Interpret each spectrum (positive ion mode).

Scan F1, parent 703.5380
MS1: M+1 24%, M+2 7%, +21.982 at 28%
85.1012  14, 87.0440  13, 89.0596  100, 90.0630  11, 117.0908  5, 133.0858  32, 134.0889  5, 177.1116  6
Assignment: C35H76NO12+; most likely C35H72O12 as [M+NH4]+. No structure assigned. What was isolated is the M+1 isotope of that ion. (p = 0.75). RT = 45 s Energy setting: 50.

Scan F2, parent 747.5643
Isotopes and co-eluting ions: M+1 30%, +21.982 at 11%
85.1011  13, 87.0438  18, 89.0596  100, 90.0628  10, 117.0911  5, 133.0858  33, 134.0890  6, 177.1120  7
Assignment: C37H80NO13+; most likely C37H76O13 as [M+NH4]+. No structure assigned. What was isolated is the M+1 isotope of that ion. (p = 0.72). RT = 46 s Energy setting: 50.

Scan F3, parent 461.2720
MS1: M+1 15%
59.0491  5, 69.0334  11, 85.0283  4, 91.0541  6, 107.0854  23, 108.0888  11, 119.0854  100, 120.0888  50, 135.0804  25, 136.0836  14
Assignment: Tentative composition C26H38NO6+. What was isolated is the M+1 isotope of that ion. (p = 0.70). RT = 46 s Energy setting: 50.

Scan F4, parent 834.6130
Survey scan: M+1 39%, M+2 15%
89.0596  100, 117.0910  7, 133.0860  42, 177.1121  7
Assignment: [M+NH4]+ of C41H84O15; a weak lead is CCCCCCCCCCCCCOCCOCCOCCOCCOCCOCCOCCOCCOCCOCCOCCOCCOCCOCCO or something close to it. (p = 0.67). RT = 46 s Energy setting: 50.
Possible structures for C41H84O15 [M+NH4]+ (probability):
- CCCCCCCCCCCCCOCCOCCOCCOCCOCCOCCOCCOCCOCCOCCOCCOCCOCCOCCO (67%)
- none of these (33%)
Peak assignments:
- 177.1121 = C8H17O4+
- 133.0860 = C6H13O3+
- 117.0910 = C6H13O2+
- 89.0596 = C4H9O2+

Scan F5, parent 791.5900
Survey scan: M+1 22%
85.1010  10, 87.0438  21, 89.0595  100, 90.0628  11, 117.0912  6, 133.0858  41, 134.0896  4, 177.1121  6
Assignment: By mass alone: 133.0858 C6H13O3+, 117.0912 C6H13O2+, 89.0595 C4H9O2+, 87.0438 C4H7O2+, 85.1010 C6H13+. RT = 46 s Energy setting: 50.

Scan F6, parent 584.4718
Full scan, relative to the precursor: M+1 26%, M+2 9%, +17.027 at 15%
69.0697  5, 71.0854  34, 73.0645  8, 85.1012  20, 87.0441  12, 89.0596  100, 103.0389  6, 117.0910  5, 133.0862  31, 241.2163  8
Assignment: [M+NH4]+ of C30H62O9; a weak lead is CCCCCCCCCCCCCCOCCOCCOCCOCCOCCOCCOCCOCCO or something close to it. (p = 0.59). RT = 47 s Energy setting: 50.
Possible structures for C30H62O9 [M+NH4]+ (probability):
- CCCCCCCCCCCCCCOCCOCCOCCOCCOCCOCCOCCOCCO (59%)
- none of these (41%)
Peak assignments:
- 241.2163 = C15H29O2+
- 133.0862 = C6H13O3+
- 117.0910 = C6H13O2+
- 103.0389 = C4H7O3+
- 89.0596 = C4H9O2+
- 87.0441 = C4H7O2+
- 85.1012 = C6H13+
- 73.0645 = C4H9O+
- 71.0854 = C5H11+
- 69.0697 = C5H9+

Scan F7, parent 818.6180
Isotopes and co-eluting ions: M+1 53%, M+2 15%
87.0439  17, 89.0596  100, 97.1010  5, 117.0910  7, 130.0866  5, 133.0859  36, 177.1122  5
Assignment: C41H88NO14+; most likely C41H84O14 as [M+NH4]+. No structure assigned. (p = 0.82). RT = 47 s Energy setting: 50.
Possible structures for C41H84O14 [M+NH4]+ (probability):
- CCCCCCCCCCCCCCCOCCOCCOCCOCCOCCOCCOCCOCCOCCOCCOCCOCCOCCO (50%)
- none of these (50%)
Peak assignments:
- 177.1122 = C8H17O4+
- 133.0859 = C6H13O3+
- 117.0910 = C6H13O2+
- 97.1010 = C7H13+
- 89.0596 = C4H9O2+
- 87.0439 = C4H7O2+

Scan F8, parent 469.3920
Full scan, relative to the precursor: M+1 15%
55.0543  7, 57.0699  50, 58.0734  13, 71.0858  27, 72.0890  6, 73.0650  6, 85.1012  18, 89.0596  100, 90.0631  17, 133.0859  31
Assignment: [M+NH4]+ of C24H50O7; a weak lead is Hexaethylene glycol monododecyl ether, CCCCCCCCCCCCOCCOCCOCCOCCOCCOCCO or something close to it. What was isolated is the M+1 isotope of that ion. (p = 0.50). RT = 47 s Energy setting: 50.

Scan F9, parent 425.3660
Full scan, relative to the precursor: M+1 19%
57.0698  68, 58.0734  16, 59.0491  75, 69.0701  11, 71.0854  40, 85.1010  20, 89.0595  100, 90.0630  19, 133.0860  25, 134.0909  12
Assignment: [M+NH4]+ of C22H46O6; a weak lead is Laureth-5, CCCCCCCCCCCCOCCOCCOCCOCCOCCO or something close to it. What was isolated is the M+1 isotope of that ion. (p = 0.53). RT = 47 s Energy setting: 50.

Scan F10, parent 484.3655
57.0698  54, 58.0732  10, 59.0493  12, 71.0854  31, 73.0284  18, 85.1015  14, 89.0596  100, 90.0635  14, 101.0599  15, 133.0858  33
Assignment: Reads as multiply charged ion. This ion alone may not settle the call. (p = 0.90) The spectrum may be mixed. RT = 48 s Energy setting: 50.

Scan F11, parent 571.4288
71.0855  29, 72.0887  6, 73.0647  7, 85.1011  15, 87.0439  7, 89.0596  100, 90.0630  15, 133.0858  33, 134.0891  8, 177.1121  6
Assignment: Reads as multiply charged ion. This ion alone may not settle the call. (p = 0.90) The spectrum may be mixed. RT = 48 s Energy setting: 50.

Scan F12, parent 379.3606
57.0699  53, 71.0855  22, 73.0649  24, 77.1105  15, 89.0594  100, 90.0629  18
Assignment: [M+NH4]+ of C21H44O4; a weak lead is 2-[2-(2-pentadecoxyethoxy)ethoxy]ethanol, CCCCCCCCCCCCCCCOCCOCCOCCO or something close to it. What was isolated is the M+1 isotope of that ion. (p = 0.51). RT = 49 s Energy setting: 50.

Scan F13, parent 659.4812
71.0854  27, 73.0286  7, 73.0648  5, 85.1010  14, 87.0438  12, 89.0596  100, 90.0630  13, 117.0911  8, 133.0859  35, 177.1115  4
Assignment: Reads as multiply charged ion. This ion alone may not settle the call. (p = 0.90) The spectrum may be mixed. RT = 49 s Energy setting: 50.

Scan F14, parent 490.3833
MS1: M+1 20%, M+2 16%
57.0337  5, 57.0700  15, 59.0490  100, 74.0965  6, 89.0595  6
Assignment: By mass alone: 89.0595 C4H9O2+, 74.0965 C4H12N+, 59.0490 C3H7O+, 57.0700 C4H9+, 57.0337 C3H5O+. Candidate ion formulas, none certain: C25H52N3O6+, score 0.16. RT = 50 s Energy setting: 50.

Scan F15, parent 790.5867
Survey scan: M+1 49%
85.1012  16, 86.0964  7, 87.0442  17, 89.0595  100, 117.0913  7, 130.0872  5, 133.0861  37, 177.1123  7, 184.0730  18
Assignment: Tentative composition C39H84NO14+. (p = 0.58). RT = 51 s Energy setting: 50.
Possible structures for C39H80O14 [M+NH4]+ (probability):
- CCCCCCCCCCCCCOCCOCCOCCOCCOCCOCCOCCOCCOCCOCCOCCOCCOCCO (47%)
- none of these (53%)
Peak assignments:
- 184.0730 = C9H12O4+•
- 177.1123 = C8H17O4+
- 133.0861 = C6H13O3+
- 117.0913 = C6H13O2+
- 89.0595 = C4H9O2+
- 87.0442 = C4H7O2+
- 85.1012 = C6H13+

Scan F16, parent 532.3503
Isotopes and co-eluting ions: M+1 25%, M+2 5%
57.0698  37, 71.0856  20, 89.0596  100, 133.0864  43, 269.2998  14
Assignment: By mass alone: 89.0596 C4H9O2+, 71.0856 C5H11+, 57.0698 C4H9+. RT = 52 s Energy setting: 50.

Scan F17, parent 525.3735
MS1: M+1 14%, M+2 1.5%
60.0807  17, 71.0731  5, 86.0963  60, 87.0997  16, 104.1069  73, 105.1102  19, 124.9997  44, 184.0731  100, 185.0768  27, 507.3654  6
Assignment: Composition C26H55NO7P+; not identified further. Class: Glycerophospholipids. What was isolated is the M+1 isotope of that ion. (p = 0.98). RT = 59 s Energy setting: 50.

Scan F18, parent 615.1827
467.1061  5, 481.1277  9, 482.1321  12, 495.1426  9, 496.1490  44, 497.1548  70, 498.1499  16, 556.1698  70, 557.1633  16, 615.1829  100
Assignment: Unassigned. RT = 94 s Energy setting: 50.

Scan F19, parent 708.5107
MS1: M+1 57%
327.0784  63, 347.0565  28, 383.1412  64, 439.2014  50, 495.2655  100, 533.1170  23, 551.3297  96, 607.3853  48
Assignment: Candidate ion formulas, none certain: C44H71NO4P+, score 0.29. RT = 262 s Energy setting: 50.

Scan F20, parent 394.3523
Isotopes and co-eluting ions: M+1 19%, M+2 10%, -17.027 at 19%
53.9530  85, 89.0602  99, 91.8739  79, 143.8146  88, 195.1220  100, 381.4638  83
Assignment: Tentative composition C21H48NO5+. Much of the strong signal is not assigned to this ion. RT = 349 s Energy setting: 50.

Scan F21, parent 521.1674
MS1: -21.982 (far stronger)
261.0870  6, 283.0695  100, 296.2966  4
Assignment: Candidate ion formulas, none certain: C29H26N2NaO6+, score 0.26. RT = 587 s Energy setting: 50.

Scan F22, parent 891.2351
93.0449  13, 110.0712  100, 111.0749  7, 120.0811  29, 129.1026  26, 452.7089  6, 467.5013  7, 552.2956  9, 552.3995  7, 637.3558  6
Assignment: By mass alone: 129.1026 C6H13N2O+, 120.0811 C8H10N+, 110.0712 C5H8N3+, 93.0449 C5H5N2+. The spectrum may be mixed. RT = 783 s Energy setting: 50.

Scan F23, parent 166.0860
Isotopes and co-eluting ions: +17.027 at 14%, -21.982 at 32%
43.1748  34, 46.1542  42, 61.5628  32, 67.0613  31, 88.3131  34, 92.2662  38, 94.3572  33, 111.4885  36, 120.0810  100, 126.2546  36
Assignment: Composition C9H12NO2+; not identified further. A better scan would help confirm this. Much of the strong signal is not assigned to this ion. RT = 814 s Energy setting: 50.

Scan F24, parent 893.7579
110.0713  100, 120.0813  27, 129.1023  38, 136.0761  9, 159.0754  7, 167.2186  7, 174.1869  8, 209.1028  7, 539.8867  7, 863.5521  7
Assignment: By mass alone: 129.1023 C6H13N2O+, 110.0713 C5H8N3+. RT = 851 s Energy setting: 50.

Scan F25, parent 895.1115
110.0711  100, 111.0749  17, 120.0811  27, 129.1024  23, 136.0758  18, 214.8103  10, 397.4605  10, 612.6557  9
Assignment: By mass alone: 136.0758 C8H10NO+, 129.1024 C6H13N2O+, 120.0811 C8H10N+, 110.0711 C5H8N3+. The spectrum may be mixed. RT = 903 s Energy setting: 50.

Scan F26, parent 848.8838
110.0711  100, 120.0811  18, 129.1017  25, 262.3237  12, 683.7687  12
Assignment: By mass alone: 129.1017 C6H13N2O+, 120.0811 C8H10N+, 110.0711 C5H8N3+. RT = 905 s Energy setting: 50.

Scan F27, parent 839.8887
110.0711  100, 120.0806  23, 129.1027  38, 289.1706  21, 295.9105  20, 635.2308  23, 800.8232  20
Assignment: By mass alone: 120.0806 C8H10N+, 110.0711 C5H8N3+. The spectrum may be mixed. RT = 918 s Energy setting: 50.

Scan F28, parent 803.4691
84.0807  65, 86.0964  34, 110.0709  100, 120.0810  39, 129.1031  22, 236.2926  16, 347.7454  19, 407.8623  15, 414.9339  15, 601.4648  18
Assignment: By mass alone: 120.0810 C8H10N+, 110.0709 C5H8N3+, 86.0964 C5H12N+, 84.0807 C5H10N+. The spectrum may be mixed. RT = 946 s Energy setting: 50.

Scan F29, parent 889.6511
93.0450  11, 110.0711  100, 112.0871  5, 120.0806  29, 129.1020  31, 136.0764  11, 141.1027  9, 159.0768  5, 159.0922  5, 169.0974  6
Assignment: By mass alone: 169.0974 C8H13N2O2+, 129.1020 C6H13N2O+, 120.0806 C8H10N+, 110.0711 C5H8N3+, 93.0450 C5H5N2+. The spectrum may be mixed. RT = 946 s Energy setting: 50.

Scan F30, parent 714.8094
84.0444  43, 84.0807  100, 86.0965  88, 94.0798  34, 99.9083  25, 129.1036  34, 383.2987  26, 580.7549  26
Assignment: By mass alone: 86.0965 C5H12N+, 84.0807 C5H10N+, 84.0444 C4H6NO+. The spectrum may be mixed. RT = 950 s Energy setting: 50.

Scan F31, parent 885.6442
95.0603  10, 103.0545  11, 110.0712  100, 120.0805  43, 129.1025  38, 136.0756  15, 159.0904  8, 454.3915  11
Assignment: By mass alone: 136.0756 C8H10NO+, 129.1025 C6H13N2O+, 120.0805 C8H10N+, 110.0712 C5H8N3+, 103.0545 C8H7+, 95.0603 C5H7N2+. RT = 956 s Energy setting: 50.

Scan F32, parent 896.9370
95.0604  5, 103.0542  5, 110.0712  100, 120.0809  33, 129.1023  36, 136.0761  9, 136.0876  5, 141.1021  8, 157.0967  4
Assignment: By mass alone: 141.1021 C7H13N2O+, 129.1023 C6H13N2O+, 120.0809 C8H10N+, 110.0712 C5H8N3+, 103.0542 C8H7+, 95.0604 C5H7N2+. The spectrum may be mixed. RT = 962 s Energy setting: 50.

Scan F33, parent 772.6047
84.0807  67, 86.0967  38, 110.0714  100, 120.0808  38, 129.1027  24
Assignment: By mass alone: 120.0808 C8H10N+, 110.0714 C5H8N3+, 86.0967 C5H12N+, 84.0807 C5H10N+. The spectrum may be mixed. RT = 976 s Energy setting: 50.

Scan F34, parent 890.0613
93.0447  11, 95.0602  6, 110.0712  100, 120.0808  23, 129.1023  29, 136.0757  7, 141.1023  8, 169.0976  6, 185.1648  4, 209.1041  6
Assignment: By mass alone: 141.1023 C7H13N2O+, 136.0757 C8H10NO+, 129.1023 C6H13N2O+, 120.0808 C8H10N+, 110.0712 C5H8N3+, 95.0602 C5H7N2+, 93.0447 C5H5N2+. The spectrum may be mixed. RT = 977 s Energy setting: 50.

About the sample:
Organism or sample type: Homo sapiens (uninfected)
Instrument: Thermo Orbitrap Exploris 240
Dose: 41 µM
Health: uninfected
Time: 12 h
Material: red blood cells
This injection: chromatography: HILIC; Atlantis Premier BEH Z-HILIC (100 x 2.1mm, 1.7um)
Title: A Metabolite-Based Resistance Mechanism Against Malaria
